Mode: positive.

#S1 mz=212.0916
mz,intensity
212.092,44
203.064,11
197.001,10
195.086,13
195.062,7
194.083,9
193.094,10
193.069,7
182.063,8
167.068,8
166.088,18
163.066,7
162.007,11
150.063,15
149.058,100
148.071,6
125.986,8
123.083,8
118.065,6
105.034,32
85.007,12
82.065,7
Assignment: Tentative composition C10H14NO4+. Eluted at 147 s.

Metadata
Organism or sample type: Homo sapiens
Acquired on: maXis
Run details: material: feces
Dataset: Danone fermentation study
